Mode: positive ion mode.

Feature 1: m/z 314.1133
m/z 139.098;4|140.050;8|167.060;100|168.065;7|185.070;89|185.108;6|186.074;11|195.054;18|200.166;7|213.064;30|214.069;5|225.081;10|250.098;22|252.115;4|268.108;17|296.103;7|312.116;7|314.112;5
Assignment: [M+H]+ of C16H15N3O4; best candidate, uncertain: CC(O)C(NC(=O)c1cc2c(cn1)[nH]c1ccccc12)C(=O)O. (p = 0.58). RT 4.6 min.
Peak formulas, by exact mass: 140.050: C10H6N+ loss of C6H10N2O4 | 167.060: C11H7N2+ loss of C5H9NO4 | 185.070: C11H9N2O+ loss of C5H7NO3 | 185.108: C12H13N2+ loss of C4H3NO4 | 195.054: C12H7N2O+ loss of C4H9NO3 | 213.064: C12H9N2O2+ loss of C4H7NO2 | 250.098: C15H12N3O+ loss of CH2O2 + H2O | 252.115: C15H14N3O+ loss of CH2O3 | 268.108: C15H14N3O2+ loss of CH2O2 | 296.103: C16H14N3O3+ loss of H2O | 314.112: precursor
Ranked candidates for C16H15N3O4 [M+H]+: CC(O)C(NC(=O)c1cc2c(cn1)[nH]c1ccccc12)C(=O)O (58%) | CC(O)C(NC(=O)c1nccc2c1[nH]c1ccccc12)C(=O)O (in silico) (4%) | none of these (38%)

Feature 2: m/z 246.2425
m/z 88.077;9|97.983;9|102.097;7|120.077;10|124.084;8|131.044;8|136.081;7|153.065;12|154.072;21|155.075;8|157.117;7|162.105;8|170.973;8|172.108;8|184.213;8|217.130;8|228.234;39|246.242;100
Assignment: Ion formula probably C14H32NO2+. RT 4.6 min.

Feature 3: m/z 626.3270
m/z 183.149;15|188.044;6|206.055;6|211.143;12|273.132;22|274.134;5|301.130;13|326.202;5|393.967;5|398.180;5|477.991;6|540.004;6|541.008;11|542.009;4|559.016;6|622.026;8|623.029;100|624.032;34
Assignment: C31H44N7O7+; most likely C31H43N7O7 as [M+H]+. No structure assigned. Some main peaks are unassigned, so the spectrum may be mixed. RT 5.0 min.

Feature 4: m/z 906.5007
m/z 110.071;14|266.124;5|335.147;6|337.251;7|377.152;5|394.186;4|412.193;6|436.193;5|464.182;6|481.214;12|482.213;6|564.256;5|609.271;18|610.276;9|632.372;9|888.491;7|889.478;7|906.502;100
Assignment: Tentatively CC(C)CCCCCCCCCC(=O)NC(C(=O)NCC(=O)NC(C)C(=O)NC1COC(=O)C(CCC(N)=O)NC(=O)C(CCC(N)=O)NC(=O)C(Cc2cnc[nH]2)NC1=O)C(C)O or a related isomer (C41H67N11O12, [M+H]+). (p = 0.51). RT 5.1 min.
Peak formulas, by exact mass: 110.071: C5H8N3+ | 888.491: C41H66N11O11+ loss of H2O | 889.478: C41H65N10O12+ loss of NH3 | 906.502: precursor

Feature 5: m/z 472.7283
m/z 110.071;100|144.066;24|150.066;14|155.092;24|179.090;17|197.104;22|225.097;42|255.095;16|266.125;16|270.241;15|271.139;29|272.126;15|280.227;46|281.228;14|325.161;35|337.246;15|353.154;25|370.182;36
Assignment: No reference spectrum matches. No formula scored well. RT 5.1 min.

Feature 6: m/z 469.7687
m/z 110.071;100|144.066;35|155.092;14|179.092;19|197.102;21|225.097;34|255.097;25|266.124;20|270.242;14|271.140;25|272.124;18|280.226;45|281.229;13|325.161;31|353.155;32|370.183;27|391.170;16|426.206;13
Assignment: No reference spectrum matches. No formula scored well. RT 5.1 min.

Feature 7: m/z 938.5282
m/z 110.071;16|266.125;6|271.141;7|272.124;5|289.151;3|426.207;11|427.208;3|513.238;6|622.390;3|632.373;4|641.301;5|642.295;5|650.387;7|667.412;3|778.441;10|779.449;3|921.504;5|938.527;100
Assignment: C42H72N11O13+; most likely C42H71N11O13 as [M+H]+. No structure assigned. (p = 0.83). RT 5.1 min.
Peak formulas, by exact mass: 110.071: C5H8N3+ | 921.504: C42H69N10O13+ loss of NH3 | 938.527: precursor
Ranked candidates for C42H71N11O13 [M+H]+: CCCCCCCCCCCCCC(=O)NC(CO)C(=O)NCC(=O)NC(C)C(=O)NC(CO)C(=O)NC(Cc1cnc[nH]1)C(=O)NC(CCC(N)=O)C(=O)NC(CCC(N)=O)C(=O)OC (in silico) (10%) | none of these (90%)

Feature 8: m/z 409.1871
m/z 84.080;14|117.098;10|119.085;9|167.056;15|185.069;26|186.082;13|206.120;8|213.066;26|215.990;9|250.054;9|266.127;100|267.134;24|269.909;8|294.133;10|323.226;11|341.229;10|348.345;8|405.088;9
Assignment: Tentatively CC(C)C(NC(=O)c1cc2c(cn1)[nH]c1ccccc12)C(=O)N1CCCC1C(=O)O or a related isomer (C22H24N4O4, [M+H]+). This scan alone may not settle the call. (p = 0.57). RT 5.5 min.
Peak formulas, by exact mass: 84.080: C5H10N+ | 119.085: C9H11+ | 167.056: C6H7N4O2+ | 206.120: C12H16NO2+ | 213.066: C12H9N2O2+ loss of C10H16N2O2 | 266.127: C16H16N3O+ loss of C6H9NO3 | 267.134: C13H19N2O4+ loss of C9H6N2
Ranked candidates for C22H24N4O4 [M+H]+: CC(C)C(NC(=O)c1cc2c(cn1)[nH]c1ccccc12)C(=O)N1CCCC1C(=O)O (57%) | none of these (43%)

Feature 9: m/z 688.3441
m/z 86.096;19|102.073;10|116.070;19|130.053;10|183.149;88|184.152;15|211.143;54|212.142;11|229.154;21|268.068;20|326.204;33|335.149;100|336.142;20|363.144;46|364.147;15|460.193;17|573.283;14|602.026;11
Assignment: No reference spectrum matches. No formula scored well. Fragments with one fitting formula: 116.070 C5H10NO2+, 86.096 C5H12N+. Possible markers: 86.096 (leucine or isoleucine immonium). RT 5.5 min.

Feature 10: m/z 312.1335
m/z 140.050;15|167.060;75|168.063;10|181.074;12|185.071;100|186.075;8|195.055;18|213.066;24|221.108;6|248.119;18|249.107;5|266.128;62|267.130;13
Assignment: [M+H]+ of C17H17N3O3; best candidate, uncertain: CC(C)C(NC(=O)c1cc2c(cn1)[nH]c1ccccc12)C(=O)O. (p = 0.57). RT 5.6 min.
Peak formulas, by exact mass: 140.050: C10H6N+ loss of C7H12N2O3 | 167.060: C11H7N2+ loss of C6H11NO3 | 185.071: C11H9N2O+ loss of C6H9NO2 | 195.055: C12H7N2O+ loss of C5H11NO2 | 213.066: C12H9N2O2+ loss of C5H9NO | 221.108: C15H13N2+ loss of C2H5NO3 | 248.119: C16H14N3+ loss of CH2O2 + H2O | 266.128: C16H16N3O+ loss of CH2O2
Ranked candidates for C17H17N3O3 [M+H]+: CC(C)C(NC(=O)c1cc2c(cn1)[nH]c1ccccc12)C(=O)O (57%) | CC(C)C(NC(=O)c1nccc2c1[nH]c1ccccc12)C(=O)O (in silico) (5%) | none of these (38%)

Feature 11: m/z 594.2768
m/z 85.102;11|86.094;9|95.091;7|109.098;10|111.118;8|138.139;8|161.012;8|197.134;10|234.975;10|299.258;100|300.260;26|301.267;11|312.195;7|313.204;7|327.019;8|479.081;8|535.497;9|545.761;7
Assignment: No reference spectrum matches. No formula scored well. Fragments with one fitting formula: 111.118 C8H15+, 85.102 C6H13+. RT 5.7 min.

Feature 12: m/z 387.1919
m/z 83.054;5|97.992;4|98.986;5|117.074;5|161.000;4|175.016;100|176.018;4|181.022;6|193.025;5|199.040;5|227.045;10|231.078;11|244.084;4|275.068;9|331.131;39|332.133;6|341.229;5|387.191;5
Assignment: Ion formula probably C19H32O6P+. (p = 0.66). RT 5.8 min.
Peak formulas, by exact mass: 161.000: C5H6O4P+ | 175.016: C6H8O4P+ | 193.025: C6H10O5P+ loss of C13H22O | 199.040: C12H7O3+ loss of C7H25O3P | 227.045: C10H12O4P+ loss of C9H20O2 | 231.078: C10H16O4P+ loss of C9H16O2 | 275.068: C11H16O6P+ loss of C8H16 | 331.131: C15H24O6P+ loss of C4H8 | 387.191: precursor
Ranked candidates for C19H31O6P [M+H]+: CC(C)(C)c1ccc(OP2(=O)OCC(CO)(CO)CO2)c(C(C)(C)C)c1 (in silico) (18%) | none of these (82%)

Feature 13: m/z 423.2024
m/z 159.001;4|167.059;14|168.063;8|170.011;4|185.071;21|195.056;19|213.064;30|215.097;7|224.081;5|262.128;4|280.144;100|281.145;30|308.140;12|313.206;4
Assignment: Tentatively CC(C)CC(NC(=O)c1cc2c(cn1)[nH]c1ccccc12)C(=O)N1CCCC1C(=O)O or a related isomer (C23H26N4O4, [M+H]+). (p = 0.63). RT 5.8 min.
Peak formulas, by exact mass: 167.059: C11H7N2+ | 185.071: C11H9N2O+ | 195.056: C12H7N2O+ | 224.081: C13H10N3O+ loss of C10H17NO3 | 280.144: C17H18N3O+ loss of C6H9NO3 | 308.140: C18H18N3O2+ loss of C5H9NO2
Ranked candidates for C23H26N4O4 [M+H]+: CC(C)CC(NC(=O)c1cc2c(cn1)[nH]c1ccccc12)C(=O)N1CCCC1C(=O)O (63%) | CCC(C)C(NC(=O)c1cc2c(cn1)[nH]c1ccccc12)C(=O)N1CCCC1C(=O)O (6%) | none of these (31%)

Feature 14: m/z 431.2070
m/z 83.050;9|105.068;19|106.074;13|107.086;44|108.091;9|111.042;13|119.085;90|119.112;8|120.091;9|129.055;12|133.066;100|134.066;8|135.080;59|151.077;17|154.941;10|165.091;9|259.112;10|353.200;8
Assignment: Ion formula probably C24H31O7+. (p = 0.58). RT 5.9 min.
Peak formulas, by exact mass: 83.050: C5H7O+ | 107.086: C8H11+ | 111.042: C6H7O2+ | 119.085: C9H11+ | 129.055: C6H9O3+ | 133.066: C9H9O+ | 135.080: C9H11O+ | 165.091: C10H13O2+

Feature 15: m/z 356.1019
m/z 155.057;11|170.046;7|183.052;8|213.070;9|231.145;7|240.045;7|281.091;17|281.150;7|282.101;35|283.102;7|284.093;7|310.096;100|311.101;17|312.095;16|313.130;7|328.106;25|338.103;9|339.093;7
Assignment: C21H14N3O3+; most likely C21H13N3O3 as [M+H]+. No structure assigned. This scan alone may not settle the call. (p = 0.92). RT 6.0 min.
Peak formulas, by exact mass: 213.070: C17H9+ loss of C4H5N3O3 | 282.101: C19H12N3+ loss of C2H2O3 | 310.096: C20H12N3O+ loss of CH2O2 | 328.106: C20H14N3O2+ loss of CO
Ranked candidates for C21H13N3O3 [M+H]+: Pityriacitrin B, O=C(O)c1cc2c([nH]c3ccccc32)c(C(=O)c2c[nH]c3ccccc23)n1 (38%) | O=C(O)c1cc2c([nH]c3ccccc32)c(=O)c(-c2c[nH]c3ccccc23)n1 (9%) | none of these (53%)

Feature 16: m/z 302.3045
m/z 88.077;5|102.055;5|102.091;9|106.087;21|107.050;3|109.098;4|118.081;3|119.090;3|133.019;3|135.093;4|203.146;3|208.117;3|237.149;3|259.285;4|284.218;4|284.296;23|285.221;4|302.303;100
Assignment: Ion formula C18H40NO2+; adduct and structure open. RT 6.0 min.

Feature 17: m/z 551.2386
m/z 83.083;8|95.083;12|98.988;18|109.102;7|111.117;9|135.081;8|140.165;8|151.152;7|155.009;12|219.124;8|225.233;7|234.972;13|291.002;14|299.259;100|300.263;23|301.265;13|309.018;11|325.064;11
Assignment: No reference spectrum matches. No formula scored well. Fragments with one fitting formula: 111.117 C8H15+, 109.102 C8H13+. RT 6.0 min.

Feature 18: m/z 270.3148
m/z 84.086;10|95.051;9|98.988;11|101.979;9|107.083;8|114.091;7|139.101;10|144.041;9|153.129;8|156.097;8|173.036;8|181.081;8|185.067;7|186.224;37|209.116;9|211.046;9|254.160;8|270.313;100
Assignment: Ion formula probably C18H40N+. RT 6.3 min.

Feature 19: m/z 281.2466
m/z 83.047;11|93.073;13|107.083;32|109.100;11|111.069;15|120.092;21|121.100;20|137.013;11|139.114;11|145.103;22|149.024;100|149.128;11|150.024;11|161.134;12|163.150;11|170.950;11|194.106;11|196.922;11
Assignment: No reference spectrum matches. No formula scored well. Fragments with one fitting formula: 163.150 C12H19+, 139.114 C9H15O+. RT 7.6 min.

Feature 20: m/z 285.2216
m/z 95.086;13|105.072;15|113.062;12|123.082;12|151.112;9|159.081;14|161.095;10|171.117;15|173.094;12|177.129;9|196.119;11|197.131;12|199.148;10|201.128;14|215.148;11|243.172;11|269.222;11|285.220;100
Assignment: Ion formula probably C20H29O+. (p = 0.87). RT 7.8 min.
Peak formulas, by exact mass: 95.086: C7H11+ loss of C13H18O | 123.082: C8H11O+ loss of C12H18 | 151.112: C10H15O+ loss of C10H14 | 159.081: C11H11O+ loss of C9H18 | 161.095: C11H13O+ loss of C9H16 | 171.117: C13H15+ loss of C7H14O | 177.129: C12H17O+ loss of C8H12 | 197.131: C15H17+ loss of C5H12O | 199.148: C15H19+ loss of C5H10O | 201.128: C14H17O+ loss of C6H12 | 243.172: C17H23O+ loss of C3H6 | 285.220: precursor
Ranked candidates for C20H28O [M+H]+: Lynestrenol, C#CC1(O)CCC2C3CCC4=CCCCC4C3CCC21C (15%) | C=C1CCCC2(C)c3ccc(C(C)C)c(OC)c3CCC12 (4%) | none of these (81%)

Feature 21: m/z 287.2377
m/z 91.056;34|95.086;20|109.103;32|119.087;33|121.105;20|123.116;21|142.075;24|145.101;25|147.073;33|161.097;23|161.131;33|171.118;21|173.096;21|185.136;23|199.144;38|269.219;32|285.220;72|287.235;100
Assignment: Ion formula probably C20H31O+. RT 8.0 min.

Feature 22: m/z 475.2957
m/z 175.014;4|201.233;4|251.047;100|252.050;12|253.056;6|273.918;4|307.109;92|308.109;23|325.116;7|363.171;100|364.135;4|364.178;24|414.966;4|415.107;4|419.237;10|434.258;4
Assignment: [M+H]+ of C28H43O4P; best candidate, uncertain: bis(2,4-ditert-butylphenyl) hydrogen phosphate, CC(C)(C)c1ccc(OP(=O)(O)Oc2ccc(C(C)(C)C)cc2C(C)(C)C)c(C(C)(C)C)c1. (p = 0.55). RT 8.1 min.
Peak formulas, by exact mass: 175.014: C6H8O4P+ | 307.109: C16H20O4P+ loss of C12H24 | 363.171: C20H28O4P+ loss of C8H16 | 419.237: C24H36O4P+ loss of C4H8
Ranked candidates for C28H43O4P [M+H]+: bis(2,4-ditert-butylphenyl) hydrogen phosphate, CC(C)(C)c1ccc(OP(=O)(O)Oc2ccc(C(C)(C)C)cc2C(C)(C)C)c(C(C)(C)C)c1 (55%) | none of these (45%)

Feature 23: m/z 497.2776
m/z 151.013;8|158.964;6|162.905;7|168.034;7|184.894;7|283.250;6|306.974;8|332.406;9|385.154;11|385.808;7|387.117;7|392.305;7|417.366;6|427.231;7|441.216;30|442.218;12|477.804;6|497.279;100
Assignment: Ion formula C28H43NaO4P+; adduct and structure open. This ion alone may not settle the call. RT 8.1 min.

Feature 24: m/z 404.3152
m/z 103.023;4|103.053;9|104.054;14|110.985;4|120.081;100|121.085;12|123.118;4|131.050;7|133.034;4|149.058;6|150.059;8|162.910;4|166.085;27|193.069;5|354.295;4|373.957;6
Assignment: Tentatively Phe-C16:0, CCCCCCCCCCCCCCCC(=O)NC(Cc1ccccc1)C(=O)O or a related isomer (C25H41NO3, [M+H]+). Likely class: Carboxylic acids and derivatives. (p = 0.52). RT 8.4 min.
Peak formulas, by exact mass: 103.053: C8H7+ | 120.081: C8H10N+ | 123.118: C9H15+ | 131.050: C9H7O+ | 166.085: C9H12NO2+
Ranked candidates for C25H41NO3 [M+H]+: Phe-C16:0, CCCCCCCCCCCCCCCC(=O)NC(Cc1ccccc1)C(=O)O (52%) | none of these (48%)

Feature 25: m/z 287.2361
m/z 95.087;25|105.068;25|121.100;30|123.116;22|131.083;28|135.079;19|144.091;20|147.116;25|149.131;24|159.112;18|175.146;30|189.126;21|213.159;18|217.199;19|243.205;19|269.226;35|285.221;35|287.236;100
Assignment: Ion formula C20H31O+; adduct and structure open. RT 8.6 min.

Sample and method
Source given for the study: environmental samples
Acquired on: maXis
Preparation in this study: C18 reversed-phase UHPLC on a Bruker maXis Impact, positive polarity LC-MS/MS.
Setting: cave
Material: bacterial isolate
Dataset: Cave Bacteria Metabolic Profiling
Keywords: Cave Bacteria
Repository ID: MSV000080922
